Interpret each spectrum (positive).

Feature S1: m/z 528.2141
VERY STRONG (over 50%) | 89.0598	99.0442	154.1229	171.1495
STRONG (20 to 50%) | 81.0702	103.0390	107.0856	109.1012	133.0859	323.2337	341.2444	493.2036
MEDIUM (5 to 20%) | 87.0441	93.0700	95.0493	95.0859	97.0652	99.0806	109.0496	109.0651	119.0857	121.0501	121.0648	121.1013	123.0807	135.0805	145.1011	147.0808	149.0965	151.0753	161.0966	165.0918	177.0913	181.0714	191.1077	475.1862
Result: Low-mass fragments fit 171.1495 C9H19N2O+, 154.1229 C9H16NO+, 149.0965 C10H13O+, 145.1011 C11H13+, 135.0805 C9H11O+, 133.0859 C6H13O3+, 123.0807 C8H11O+, 121.1013 C9H13+, 121.0648 C8H9O+, 121.0501 C4H9O4+, 119.0857 C9H11+, 109.1012 C8H13+, 109.0651 C7H9O+, 109.0496 C3H9O4+, 107.0856 C8H11+, 103.0390 C4H7O3+, 99.0806 C6H11O+, 99.0442 C5H7O2+, 97.0652 C6H9O+, 95.0859 C7H11+, 95.0493 C6H7O+, 93.0700 C7H9+, 89.0598 C4H9O2+, 87.0441 C4H7O2+, 81.0702 C6H9+. Formula: undetermined. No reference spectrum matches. Elutes at 6.7 min.

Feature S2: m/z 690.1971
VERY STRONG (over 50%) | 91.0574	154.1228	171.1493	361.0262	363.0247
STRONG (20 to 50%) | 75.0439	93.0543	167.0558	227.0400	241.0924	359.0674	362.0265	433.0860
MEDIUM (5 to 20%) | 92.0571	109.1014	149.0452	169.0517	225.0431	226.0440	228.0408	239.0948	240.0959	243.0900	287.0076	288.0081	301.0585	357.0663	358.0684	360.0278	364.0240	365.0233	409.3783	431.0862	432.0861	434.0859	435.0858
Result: Low-mass fragments fit 171.1493 C9H19N2O+, 154.1228 C9H16NO+, 109.1014 C8H13+, 93.0543 C3H9O3+, 75.0439 C3H7O2+. Formula: undetermined. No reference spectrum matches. Elutes at 12.5 min.

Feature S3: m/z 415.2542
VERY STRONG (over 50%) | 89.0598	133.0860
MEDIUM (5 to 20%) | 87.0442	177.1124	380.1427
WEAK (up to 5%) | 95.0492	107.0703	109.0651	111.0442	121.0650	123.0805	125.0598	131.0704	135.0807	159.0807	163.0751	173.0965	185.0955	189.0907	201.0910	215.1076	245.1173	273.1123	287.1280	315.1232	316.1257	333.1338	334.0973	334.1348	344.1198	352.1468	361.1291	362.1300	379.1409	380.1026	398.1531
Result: [M+H]+ of C18H38O10, probably Nonaethylene glycol, OCCOCCOCCOCCOCCOCCOCCOCCOCCO. Elutes at 3.7 min.
Candidates for C18H38O10 [M+H]+, with the chance of each: Nonaethylene glycol, OCCOCCOCCOCCOCCOCCOCCOCCOCCO, p=0.89; not listed, p=0.11
Annotated peaks: 177.1124 = C8H17O4+ from *CCOCCOCCOCCO; 133.0860 = C6H13O3+ from *CCOCCOCCO; 89.0598 = C4H9O2+ from *CCOCCO; 87.0442 = C4H7O2+

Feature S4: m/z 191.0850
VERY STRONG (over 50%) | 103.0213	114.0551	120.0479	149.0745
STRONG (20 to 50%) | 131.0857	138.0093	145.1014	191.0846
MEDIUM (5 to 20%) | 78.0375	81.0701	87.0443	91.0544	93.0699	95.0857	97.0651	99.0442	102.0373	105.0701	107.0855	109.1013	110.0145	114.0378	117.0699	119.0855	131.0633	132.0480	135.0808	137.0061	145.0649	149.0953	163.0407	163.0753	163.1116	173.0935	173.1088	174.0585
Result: Ion C7H15N2O2S+, likely [M+H]+ of C7H14N2O2S; structure open. Elutes at 3.8 min.
Candidates for C7H14N2O2S [M+H]+, with the chance of each: S-[2-(3-aminopropanoylamino)ethyl] ethanethioate, CC(=O)SCCNC(=O)CCN, p=0.33; CC(=O)NCCC(=O)SCCN (in silico), p=0.04; not listed, p=0.63
Annotated peaks: 191.0846 = precursor; 174.0585 = C7H12NO2S+ loss of NH3; 149.0745 = C5H13N2OS+ loss of C2H2O; 132.0480 = C5H10NOS+ loss of C2H5NO; 131.0633 = C5H11N2S+ loss of C2H4O2; 120.0479 = C4H10NOS+ loss of C3H5NO; 114.0551 = C5H8NO2+ loss of C2H7NS; 114.0378 = C5H8NS+ loss of C2H7NO2; 103.0213 = C4H7OS+ loss of C3H8N2O; 102.0373 = C4H8NS+ loss of C3H7NO2; 99.0442 = C5H7O2+ loss of C2H8N2S; 97.0651 = C6H9O+ loss of CH6N2OS; 95.0857 = C7H11+ loss of H4N2O2S; 93.0699 = C7H9+ loss of H6N2O2S; 91.0544 = C7H7+; 87.0443 = C4H7O2+; 81.0701 = C6H9+; 78.0375 = C2H8NS+

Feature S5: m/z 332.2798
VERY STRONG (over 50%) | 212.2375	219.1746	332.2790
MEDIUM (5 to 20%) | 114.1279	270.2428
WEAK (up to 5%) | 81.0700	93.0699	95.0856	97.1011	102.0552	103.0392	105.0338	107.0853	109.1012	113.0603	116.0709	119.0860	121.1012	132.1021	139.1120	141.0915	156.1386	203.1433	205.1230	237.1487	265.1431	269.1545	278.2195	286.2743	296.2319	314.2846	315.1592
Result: Best ion formula, uncertain: C18H38NO4+. This scan alone may not settle the call. Elutes at 8.9 min.
Annotated peaks: 332.2790 = precursor; 270.2428 = C16H32NO2+ loss of C2H6O2; 219.1746 = C15H23O+; 212.2375 = C14H30N+

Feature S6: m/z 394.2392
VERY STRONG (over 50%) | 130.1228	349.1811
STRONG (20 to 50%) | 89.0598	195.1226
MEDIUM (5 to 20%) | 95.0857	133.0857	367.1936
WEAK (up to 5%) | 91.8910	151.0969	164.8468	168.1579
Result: Mass differences fit C2H7N to 349.1811. Low-mass fragments fit 133.0857 C6H13O3+, 130.1228 C7H16NO+, 95.0857 C7H11+, 89.0598 C4H9O2+. Formula: undetermined. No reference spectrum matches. Elutes at 12.1 min.

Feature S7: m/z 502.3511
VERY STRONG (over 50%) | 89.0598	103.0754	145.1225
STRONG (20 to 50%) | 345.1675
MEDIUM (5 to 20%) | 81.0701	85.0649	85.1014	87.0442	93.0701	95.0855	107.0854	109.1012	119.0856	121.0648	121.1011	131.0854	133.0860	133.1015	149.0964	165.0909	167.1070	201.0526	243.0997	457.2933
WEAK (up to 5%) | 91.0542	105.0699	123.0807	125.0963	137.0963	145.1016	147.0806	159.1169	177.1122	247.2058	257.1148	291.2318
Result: Low-mass fragments fit 167.1070 C10H15O2+, 149.0964 C10H13O+, 145.1225 C8H17O2+, 133.1015 C10H13+, 133.0860 C6H13O3+, 131.0854 C10H11+, 121.1011 C9H13+, 121.0648 C8H9O+, 119.0856 C9H11+, 109.1012 C8H13+, 107.0854 C8H11+, 103.0754 C5H11O2+, 95.0855 C7H11+, 93.0701 C7H9+, 89.0598 C4H9O2+, 87.0442 C4H7O2+, 85.1014 C6H13+, 85.0649 C5H9O+, 81.0701 C6H9+. Formula: undetermined. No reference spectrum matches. Elutes at 10.6 min.

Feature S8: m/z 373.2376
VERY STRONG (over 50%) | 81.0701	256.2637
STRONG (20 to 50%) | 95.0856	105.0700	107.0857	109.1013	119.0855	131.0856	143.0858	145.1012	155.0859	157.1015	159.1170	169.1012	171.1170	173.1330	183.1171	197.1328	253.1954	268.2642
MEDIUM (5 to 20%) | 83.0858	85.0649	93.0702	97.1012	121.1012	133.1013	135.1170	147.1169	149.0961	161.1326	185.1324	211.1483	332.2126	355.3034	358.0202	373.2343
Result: Ion formula C23H33O4+; adduct and structure open. Elutes at 10.8 min.
Annotated peaks: 373.2343 = precursor; 253.1954 = C19H25+; 211.1483 = C16H19+; 197.1328 = C15H17+; 185.1324 = C14H17+; 183.1171 = C14H15+; 173.1330 = C13H17+; 171.1170 = C13H15+; 169.1012 = C13H13+; 161.1326 = C12H17+; 159.1170 = C12H15+; 157.1015 = C12H13+; 155.0859 = C12H11+; 149.0961 = C10H13O+; 147.1169 = C11H15+; 145.1012 = C11H13+; 143.0858 = C11H11+; 135.1170 = C10H15+; 133.1013 = C10H13+; 131.0856 = C10H11+; 121.1012 = C9H13+; 119.0855 = C9H11+; 109.1013 = C8H13+; 107.0857 = C8H11+; 105.0700 = C8H9+; 97.1012 = C7H13+; 95.0856 = C7H11+; 93.0702 = C7H9+; 85.0649 = C5H9O+; 83.0858 = C6H11+; 81.0701 = C6H9+

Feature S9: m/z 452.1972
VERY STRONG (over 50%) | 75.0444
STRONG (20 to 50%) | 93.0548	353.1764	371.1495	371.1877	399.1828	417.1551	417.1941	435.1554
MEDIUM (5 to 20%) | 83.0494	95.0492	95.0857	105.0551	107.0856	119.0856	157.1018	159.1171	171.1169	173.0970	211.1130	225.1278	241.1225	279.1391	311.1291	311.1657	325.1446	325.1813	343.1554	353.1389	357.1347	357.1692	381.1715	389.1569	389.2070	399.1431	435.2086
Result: Low-mass fragments fit 171.1169 C13H15+, 159.1171 C12H15+, 157.1018 C12H13+, 119.0856 C9H11+, 107.0856 C8H11+, 105.0551 C4H9O3+, 95.0857 C7H11+, 95.0492 C6H7O+, 93.0548 C3H9O3+, 83.0494 C5H7O+, 75.0444 C3H7O2+. Formula: undetermined. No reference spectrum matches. Elutes at 6.0 min.

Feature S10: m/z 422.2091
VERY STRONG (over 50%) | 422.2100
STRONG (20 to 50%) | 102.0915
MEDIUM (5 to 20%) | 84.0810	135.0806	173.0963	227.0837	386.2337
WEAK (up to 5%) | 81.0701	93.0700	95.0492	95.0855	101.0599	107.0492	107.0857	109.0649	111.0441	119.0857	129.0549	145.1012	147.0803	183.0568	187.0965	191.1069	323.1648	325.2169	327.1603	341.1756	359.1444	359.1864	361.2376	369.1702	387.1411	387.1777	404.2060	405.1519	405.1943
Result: Best ion formula, uncertain: C23H33ClNO4+. Elutes at 7.2 min.
Annotated peaks: 422.2100 = precursor; 386.2337 = C23H32NO4+ loss of HCl; 361.2376 = C22H33O4+ loss of CClN; 227.0837 = C12H16ClO2+; 191.1069 = C12H15O2+; 173.0963 = C12H13O+; 135.0806 = C9H11O+; 111.0441 = C6H7O2+; 107.0492 = C7H7O+; 102.0915 = C5H12NO+; 101.0599 = C5H9O2+; 84.0810 = C5H10N+

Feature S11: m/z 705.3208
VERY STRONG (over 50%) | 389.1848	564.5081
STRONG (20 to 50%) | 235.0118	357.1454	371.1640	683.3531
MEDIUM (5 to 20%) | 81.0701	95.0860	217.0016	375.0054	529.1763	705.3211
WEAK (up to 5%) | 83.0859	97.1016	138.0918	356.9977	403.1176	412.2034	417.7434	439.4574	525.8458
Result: Low-mass fragments fit 95.0860 C7H11+, 81.0701 C6H9+. Formula: undetermined. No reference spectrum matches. Elutes at 13.1 min.

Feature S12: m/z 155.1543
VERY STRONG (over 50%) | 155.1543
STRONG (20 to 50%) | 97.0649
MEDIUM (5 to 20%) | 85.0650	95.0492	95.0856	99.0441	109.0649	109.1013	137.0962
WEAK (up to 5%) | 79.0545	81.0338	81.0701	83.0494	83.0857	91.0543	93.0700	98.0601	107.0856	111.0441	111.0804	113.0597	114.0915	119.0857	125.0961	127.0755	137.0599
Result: Low-mass fragments fit 109.1013 C8H13+, 95.0856 C7H11+, 83.0857 C6H11+, 81.0701 C6H9+. Formula: undetermined. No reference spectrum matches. Elutes at 2.8 min.

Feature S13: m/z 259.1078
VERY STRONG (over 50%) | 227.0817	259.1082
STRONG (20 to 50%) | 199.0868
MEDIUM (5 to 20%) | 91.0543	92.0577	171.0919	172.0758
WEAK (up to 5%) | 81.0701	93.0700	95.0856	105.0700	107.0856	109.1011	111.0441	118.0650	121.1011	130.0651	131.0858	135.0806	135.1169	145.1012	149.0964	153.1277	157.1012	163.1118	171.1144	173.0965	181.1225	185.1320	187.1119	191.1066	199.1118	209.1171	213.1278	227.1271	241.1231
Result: Ion C14H15N2O3+, likely [M+H]+ of C14H14N2O3; structure open. Elutes at 7.6 min.
Annotated peaks: 259.1082 = precursor; 227.0817 = C13H11N2O2+ loss of CH4O; 199.0868 = C12H11N2O+ loss of C2H4O2; 191.1066 = C12H15O2+ loss of C2N2O; 187.1119 = C13H15O+ loss of CN2O2; 172.0758 = C11H10NO+ loss of C3H5NO2; 171.0919 = C11H11N2+ loss of C3H4O3; 163.1118 = C11H15O+ loss of C3N2O2; 145.1012 = C11H13+; 130.0651 = C9H8N+; 118.0650 = C8H8N+; 111.0441 = C6H7O2+; 107.0856 = C8H11+; 91.0543 = C7H7+

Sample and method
Source given for the study: environmental samples
Acquired on: Q Exactive
Study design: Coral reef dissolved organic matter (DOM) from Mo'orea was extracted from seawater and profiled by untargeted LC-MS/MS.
Setting: coral reef, Mo'orea
Material: seawater DOM (PPL extract)
Method: Q Exactive LC-MS/MS, PPL extract
Project: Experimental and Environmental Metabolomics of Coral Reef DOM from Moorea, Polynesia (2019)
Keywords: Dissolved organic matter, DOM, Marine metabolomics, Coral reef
